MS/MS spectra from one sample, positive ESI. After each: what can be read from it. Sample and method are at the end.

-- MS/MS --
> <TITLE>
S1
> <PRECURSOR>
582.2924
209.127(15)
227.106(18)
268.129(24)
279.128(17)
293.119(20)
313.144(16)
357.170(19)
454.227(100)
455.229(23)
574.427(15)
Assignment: Tentative composition C25H40N7O9+. A better scan would help confirm this. tR 95 s.
Assigned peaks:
  293.119 C19H17O3+
  454.227 C15H32N7O9+

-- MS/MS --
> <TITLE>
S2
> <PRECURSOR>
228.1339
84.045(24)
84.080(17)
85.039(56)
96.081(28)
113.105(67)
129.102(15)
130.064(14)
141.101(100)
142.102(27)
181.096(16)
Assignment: C10H18N3O3+; most likely C10H17N3O3 as [M+H]+. No structure assigned. Class: Carboxylic acids and derivatives. A better scan would help confirm this. tR 95 s.
Assigned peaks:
  84.045 C4H6NO+
  84.080 C5H10N+
  85.039 C3H5N2O+
  96.081 C6H10N+
  129.102 C6H13N2O+ loss of C4H5NO2
  141.101 C7H13N2O+ loss of C3H5NO2
Candidates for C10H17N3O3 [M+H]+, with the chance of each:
  CC(C)CC1NC(=O)C(CC(N)=O)NC1=O, p=12%
  Cordycedipeptide A, CCC(C)C1NC(=O)C(CC(N)=O)NC1=O, p=12%
  something else, p=76%

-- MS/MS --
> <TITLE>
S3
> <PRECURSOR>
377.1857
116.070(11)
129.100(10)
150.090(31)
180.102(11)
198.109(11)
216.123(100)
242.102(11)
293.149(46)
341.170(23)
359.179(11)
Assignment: Fragments with one fitting formula: 116.070 C5H10NO2+. tR 97 s.

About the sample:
Source given for the study: multiple bacteria species
Acquired on: maXis
Material: bacterial culture
Method: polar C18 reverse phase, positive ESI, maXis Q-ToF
Extract: methanol
Medium: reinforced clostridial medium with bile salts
Strain: Propionibacterium sp. 5_U_42FAA
Time: 72 h anaerobic incubation
Dataset: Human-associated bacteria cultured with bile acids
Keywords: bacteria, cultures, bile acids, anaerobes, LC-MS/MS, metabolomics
